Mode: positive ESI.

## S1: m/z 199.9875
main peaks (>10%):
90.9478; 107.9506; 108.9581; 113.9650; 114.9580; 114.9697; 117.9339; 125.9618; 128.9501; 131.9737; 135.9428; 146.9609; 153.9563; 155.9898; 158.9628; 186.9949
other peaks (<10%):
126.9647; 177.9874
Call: Likely inorganic or metal-containing ion. Retention time: 10.0 min.

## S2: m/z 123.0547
main peaks (>10%):
80.0495 [C5H6N+ loss of HNCO]; 96.0456; 123.0543 [C6H7N2O+ precursor]
other peaks (<10%):
78.0340 [C5H4N+ loss of CH3NO]; 78.9636; 81.0533; 105.0425
Call: [M+H]+ of C6H6N2O, probably Nicotinamide, NC(=O)c1cccnc1. This scan alone may not settle the call. Retention time: 10.0 min.
Possible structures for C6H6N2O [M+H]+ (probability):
Nicotinamide, NC(=O)c1cccnc1 (86%)
none of these (14%)

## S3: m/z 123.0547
main peaks (>10%):
80.0491 [C5H6N+ loss of HNCO]; 96.0440 [C5H6NO+ loss of HCN]; 123.0551 [C6H7N2O+ precursor]
other peaks (<10%):
78.0333 [C5H4N+ loss of CH3NO]; 96.0020; 100.0030; 103.0576; 106.0288 [C6H4NO+ loss of NH3]
Call: [M+H]+ of C6H6N2O, probably Nicotinamide, NC(=O)c1cccnc1. Retention time: 10.1 min.
Possible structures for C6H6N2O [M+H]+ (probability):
Nicotinamide, NC(=O)c1cccnc1 (89%)
none of these (11%)

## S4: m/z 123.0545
main peaks (>10%):
80.0481 [C5H6N+ loss of HNCO]; 96.0434 [C5H6NO+ loss of HCN]; 123.0544 [C6H7N2O+ precursor]
other peaks (<10%):
78.0333 [C5H4N+ loss of CH3NO]; 79.0413; 80.9922; 95.0602; 97.0457; 106.0259
Call: [M+H]+ of C6H6N2O, probably Nicotinamide, NC(=O)c1cccnc1. Retention time: 10.0 min.
Possible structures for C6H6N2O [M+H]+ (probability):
Nicotinamide, NC(=O)c1cccnc1 (89%)
none of these (11%)

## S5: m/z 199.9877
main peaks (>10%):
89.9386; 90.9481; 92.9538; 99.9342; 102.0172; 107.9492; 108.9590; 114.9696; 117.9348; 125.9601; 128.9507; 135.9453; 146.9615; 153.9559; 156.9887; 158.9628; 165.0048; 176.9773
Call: Likely inorganic or metal-containing ion. This scan alone may not settle the call. Retention time: 10.0 min.

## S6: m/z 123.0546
main peaks (>10%):
78.0338 [C5H4N+ loss of CH3NO]; 80.0492 [C5H6N+ loss of HNCO]; 96.0447 [C5H6NO+ loss of HCN]; 123.0545 [C6H7N2O+ precursor]
other peaks (<10%):
80.9917; 81.0508; 95.0476; 105.0455; 106.0251; 108.0588; 117.9580
Call: [M+H]+ of C6H6N2O, probably Nicotinamide, NC(=O)c1cccnc1. Retention time: 10.1 min.
Possible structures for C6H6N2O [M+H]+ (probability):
Nicotinamide, NC(=O)c1cccnc1 (90%)
none of these (10%)

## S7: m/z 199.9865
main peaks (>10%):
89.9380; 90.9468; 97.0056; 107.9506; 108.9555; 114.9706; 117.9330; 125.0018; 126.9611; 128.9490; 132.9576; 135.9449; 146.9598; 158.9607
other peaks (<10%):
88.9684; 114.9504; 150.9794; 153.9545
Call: Likely inorganic or metal-containing ion. This scan alone may not settle the call. Retention time: 10.1 min.

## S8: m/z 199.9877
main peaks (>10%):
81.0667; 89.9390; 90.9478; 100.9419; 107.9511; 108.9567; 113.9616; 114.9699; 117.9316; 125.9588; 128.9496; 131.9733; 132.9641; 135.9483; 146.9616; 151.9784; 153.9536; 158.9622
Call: Likely inorganic or metal-containing ion. This scan alone may not settle the call. Retention time: 10.0 min.

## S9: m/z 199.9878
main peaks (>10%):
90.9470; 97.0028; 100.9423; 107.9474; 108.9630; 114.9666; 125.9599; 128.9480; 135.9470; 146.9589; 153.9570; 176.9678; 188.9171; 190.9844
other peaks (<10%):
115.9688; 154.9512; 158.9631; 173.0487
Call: Likely inorganic or metal-containing ion. This scan alone may not settle the call. Retention time: 10.0 min.

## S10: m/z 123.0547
main peaks (>10%):
78.0336 [C5H4N+ loss of CH3NO]; 80.0489 [C5H6N+ loss of HNCO]; 96.0430 [C5H6NO+ loss of HCN]; 123.0540 [C6H7N2O+ precursor]
other peaks (<10%):
89.0472; 90.9511; 97.0470; 97.0614; 99.9449; 103.9978; 108.9494; 117.9540
Call: [M+H]+ of C6H6N2O, probably Nicotinamide, NC(=O)c1cccnc1. Likely class: Pyridines and derivatives. Retention time: 10.0 min.
Possible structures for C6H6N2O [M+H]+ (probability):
Nicotinamide, NC(=O)c1cccnc1 (88%)
none of these (12%)

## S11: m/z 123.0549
main peaks (>10%):
80.0483 [C5H6N+ loss of HNCO]; 96.0444 [C5H6NO+ loss of HCN]; 123.0540 [C6H7N2O+ precursor]
other peaks (<10%):
78.0335 [C5H4N+ loss of CH3NO]; 81.0556; 84.0427 [C4H6NO+ loss of C2HN]; 98.9915; 106.0259; 107.0329
Call: [M+H]+ of C6H6N2O, probably Nicotinamide, NC(=O)c1cccnc1. Retention time: 10.1 min.
Possible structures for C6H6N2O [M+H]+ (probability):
Nicotinamide, NC(=O)c1cccnc1 (89%)
none of these (11%)

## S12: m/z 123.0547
main peaks (>10%):
80.0493 [C5H6N+ loss of HNCO]; 96.0434 [C5H6NO+ loss of HCN]; 123.0547 [C6H7N2O+ precursor]
other peaks (<10%):
77.0414; 78.0338 [C5H4N+ loss of CH3NO]; 79.9087; 83.0613; 106.0309
Call: [M+H]+ of C6H6N2O, probably Nicotinamide, NC(=O)c1cccnc1. Retention time: 10.1 min.
Possible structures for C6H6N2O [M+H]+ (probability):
Nicotinamide, NC(=O)c1cccnc1 (89%)
none of these (11%)

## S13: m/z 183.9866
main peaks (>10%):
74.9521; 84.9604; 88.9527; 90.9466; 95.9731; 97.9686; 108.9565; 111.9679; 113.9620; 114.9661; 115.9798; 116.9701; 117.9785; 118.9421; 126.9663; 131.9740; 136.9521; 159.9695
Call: Likely inorganic or metal-containing ion. Retention time: 10.0 min.

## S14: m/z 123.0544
main peaks (>10%):
80.0484 [C5H6N+ loss of HNCO]; 96.0451 [C5H6NO+ loss of HCN]; 123.0545 [C6H7N2O+ precursor]
other peaks (<10%):
77.0389; 78.0325 [C5H4N+ loss of CH3NO]; 79.0716; 81.0533; 95.0444; 106.0263
Call: [M+H]+ of C6H6N2O, probably Nicotinamide, NC(=O)c1cccnc1. Retention time: 10.1 min.
Possible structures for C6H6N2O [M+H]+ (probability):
Nicotinamide, NC(=O)c1cccnc1 (89%)
none of these (11%)

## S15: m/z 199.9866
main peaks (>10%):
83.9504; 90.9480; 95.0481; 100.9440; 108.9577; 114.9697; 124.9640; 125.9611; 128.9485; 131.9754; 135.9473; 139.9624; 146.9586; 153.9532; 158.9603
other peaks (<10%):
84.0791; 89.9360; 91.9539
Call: Likely inorganic or metal-containing ion. This scan alone may not settle the call. Retention time: 10.0 min.

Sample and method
Organism or sample type: Mus musculus
Instrument: maXis
Health: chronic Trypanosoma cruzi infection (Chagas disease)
Material: heart tissue
Title: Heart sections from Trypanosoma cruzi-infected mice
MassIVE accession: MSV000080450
